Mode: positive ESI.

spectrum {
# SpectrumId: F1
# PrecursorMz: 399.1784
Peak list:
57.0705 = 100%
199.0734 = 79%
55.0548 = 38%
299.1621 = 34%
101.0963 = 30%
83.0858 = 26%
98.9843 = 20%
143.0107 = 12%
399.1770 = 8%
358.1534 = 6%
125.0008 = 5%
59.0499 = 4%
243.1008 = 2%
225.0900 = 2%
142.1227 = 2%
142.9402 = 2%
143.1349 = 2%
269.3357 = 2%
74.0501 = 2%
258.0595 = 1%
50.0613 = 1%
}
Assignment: Fragments with one fitting formula: 83.0858 C6H11+, 57.0705 C4H9+, 55.0548 C4H7+. Ranked ion formulas (unconfirmed): C16H32O9P+ (score 0.44, explains 84%); C21H28NaO6+ (score 0.08, explains 84%). RT 565 s.

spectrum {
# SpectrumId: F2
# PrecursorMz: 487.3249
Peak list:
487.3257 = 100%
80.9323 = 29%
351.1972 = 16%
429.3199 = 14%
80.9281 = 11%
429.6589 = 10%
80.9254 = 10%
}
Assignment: Ion formula C24H48NaO8+; adduct and structure open. Another ion of the same compound would help confirm this. RT 583 s.

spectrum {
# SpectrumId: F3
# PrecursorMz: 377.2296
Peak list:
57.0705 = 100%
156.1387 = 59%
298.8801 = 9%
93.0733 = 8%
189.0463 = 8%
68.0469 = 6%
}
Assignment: Fragments with one fitting formula: 57.0705 C4H9+. Ranked ion formulas (unconfirmed): C17H33N2O7+ (score 0.13, explains 71%). RT 598 s.

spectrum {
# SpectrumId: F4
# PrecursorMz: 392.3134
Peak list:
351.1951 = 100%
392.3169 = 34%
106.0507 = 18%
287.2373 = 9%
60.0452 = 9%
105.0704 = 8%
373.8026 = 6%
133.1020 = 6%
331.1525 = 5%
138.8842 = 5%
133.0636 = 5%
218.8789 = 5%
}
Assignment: Fragments with one fitting formula: 133.1020 C10H13+, 106.0507 C3H8NO3+, 105.0704 C8H9+, 60.0452 C2H6NO+. RT 574 s.

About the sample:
Organism or sample type: Cyanobacteria
MS platform: Q Exactive
Method: Q Exactive positive, data-dependent top 25
Dataset: Cyanobacteria 2286 metabolomics on Q Exactive
MassIVE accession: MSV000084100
